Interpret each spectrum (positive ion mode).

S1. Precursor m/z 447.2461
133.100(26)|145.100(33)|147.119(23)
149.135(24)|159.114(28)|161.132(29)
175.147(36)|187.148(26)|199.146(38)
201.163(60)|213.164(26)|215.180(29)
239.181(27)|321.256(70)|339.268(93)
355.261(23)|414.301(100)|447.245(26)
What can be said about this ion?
Small ions: 161.132 C12H17+, 145.100 C11H13+, 133.100 C10H13+. Formula: undetermined. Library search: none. It comes off at 439 s.

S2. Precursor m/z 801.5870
213.163(4)|245.154(4)|247.168(3)
337.252(6) C24H33O+|355.263(100) C24H35O2+|356.266(27)
357.271(5)|373.273(38) C24H37O3+|374.276(10)
375.279(2)|393.263(3)
Annotation?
Ion formula probably C48H81O9+. Another ion of the same compound would help confirm this. Confidence 0.62. It comes off at 440 s.

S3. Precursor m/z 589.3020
137.097(6) C9H13O+|159.118(6)|164.071(15) C9H10NO2+
177.096(7)|179.095(7)|180.101(100) C10H14NO2+
181.103(9)|248.082(6)|301.154(86) C17H21N2O3+
302.158(15)|305.157(6)|343.162(20) C14H23N4O6+
344.172(14) C19H24N2O4+•|357.275(11)|415.280(7)
449.258(6) C31H33N2O+|466.235(12)|467.236(9)
Identity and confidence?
Ion C33H41N4O6+, likely [M+H]+ of C33H40N4O6; structure open. Confidence 0.90. It comes off at 442 s.
Possible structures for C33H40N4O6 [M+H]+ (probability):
- C=CC1=C(C)C(Cc2[nH]c(Cc3[nH]c(CC4NC(=O)C(C)=C4C=C)c(C)c3CCC(=O)O)c(CCC(=O)O)c2C)NC1=O 0.22
- CCC1=C(C)C(=O)NC1=Cc1[nH]c(Cc2[nH]c(C=C3NC(=O)C(C)=C3CC)c(C)c2CCC(=O)O)c(CCC(=O)O)c1C 0.03
- C=CC1=C(C)C(Cc2[nH]c(Cc3[nH]c(CC4NC(=O)C(C=C)=C4C)c(C)c3CCC(=O)O)c(CCC(=O)O)c2C)NC1=O (in silico) 0.03
- other 0.72

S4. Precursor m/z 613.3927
99.079(8)|135.116(10) C10H15+|141.018(9) C6H5O4+
149.131(13) C11H17+|161.132(8) C12H17+|163.148(12) C12H19+
175.146(14)|189.165(12)|201.162(17)
203.180(16) C15H23+|215.178(14) C16H23+|243.211(14) C18H27+
365.317(19)|383.329(46) C27H43O+|384.333(9)
401.340(100) C27H45O2+|402.344(30)|559.366(8)
What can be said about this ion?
Ion C33H57O10+, likely [M+H]+ of C33H56O10; structure open. Class: Steroids and steroid derivatives. Confidence 0.87. It comes off at 442 s.

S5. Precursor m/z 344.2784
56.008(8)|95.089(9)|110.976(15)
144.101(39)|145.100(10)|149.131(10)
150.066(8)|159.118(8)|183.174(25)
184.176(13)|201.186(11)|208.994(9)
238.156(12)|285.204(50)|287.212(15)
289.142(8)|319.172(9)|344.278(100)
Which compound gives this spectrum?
Composition C19H38NO4+; not identified further. It comes off at 448 s.

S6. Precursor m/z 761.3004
287.138(2)|299.139(100) C17H19N2O3+|300.141(22)
301.144(3)|475.170(31) C23H27N2O9+|476.172(8)
Best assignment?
Tentatively Bilirubin glucuronide, C=CC1=C(C)C(=Cc2[nH]c(Cc3[nH]c(C=C4NC(=O)C(C)=C4C=C)c(C)c3CCC(=O)O)c(CCC(=O)OC3OC(C(=O)O)C(O)C(O)C3O)c2C)NC1=O or a related isomer (C39H44N4O12, [M+H]+). Confidence 0.53. It comes off at 448 s.
Possible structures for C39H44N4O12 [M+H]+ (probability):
- Bilirubin glucuronide, C=CC1=C(C)C(=Cc2[nH]c(Cc3[nH]c(C=C4NC(=O)C(C)=C4C=C)c(C)c3CCC(=O)O)c(CCC(=O)OC3OC(C(=O)O)C(O)C(O)C3O)c2C)NC1=O 0.23
- mono(glucosyluronic acid)bilirubin, C=CC1=C(C)C(=Cc2[nH]c(Cc3[nH]c(C=C4NC(=O)C(C)=C4C=C)c(C)c3CCC(=O)OC3OC(C(=O)O)C(O)C(O)C3O)c(CCC(=O)O)c2C)NC1=O 0.21
- C=CC1=C(C)C(=Cc2[nH]c(Cc3[nH]c(C=C4NC(=O)C(C)=C4C=C)c(C)c3CCC(=O)O)c(CCC(=O)OC3C(O)C(O)OC(C(=O)O)C3O)c2C)NC1=O 0.03
- C=CC1=C(C)C(=Cc2[nH]c(Cc3[nH]c(C=C4NC(=O)C(C)=C4C=C)c(C)c3CCC(=O)O)c(CCC(=O)OC3C(O)OC(C(=O)O)C(O)C3O)c2C)NC1=O 0.03
- other 0.50

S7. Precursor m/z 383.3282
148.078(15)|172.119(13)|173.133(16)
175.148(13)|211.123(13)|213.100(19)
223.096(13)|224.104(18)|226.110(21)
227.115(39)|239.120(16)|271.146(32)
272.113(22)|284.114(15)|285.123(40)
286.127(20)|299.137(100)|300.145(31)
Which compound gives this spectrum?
Ion formula probably C27H43O+. A better scan would help confirm this. Some main peaks are unassigned, so the spectrum may be mixed. It comes off at 449 s.

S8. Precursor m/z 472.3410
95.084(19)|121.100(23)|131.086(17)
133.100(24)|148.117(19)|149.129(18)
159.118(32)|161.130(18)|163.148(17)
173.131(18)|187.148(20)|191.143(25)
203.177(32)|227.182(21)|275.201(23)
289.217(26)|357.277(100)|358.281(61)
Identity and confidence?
Ion formula probably C29H46NO4+. It comes off at 451 s.

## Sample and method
Organisms in the study include: Homo sapiens, Rattus norvegicus
MS platform: maXis
Preparation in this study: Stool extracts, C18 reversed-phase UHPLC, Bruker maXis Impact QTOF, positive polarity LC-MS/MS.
Run details: material: stool; method: C18 RP-UHPLC, positive mode, Bruker maXis Impact
Data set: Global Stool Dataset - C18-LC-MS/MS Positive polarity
Tags: Stool
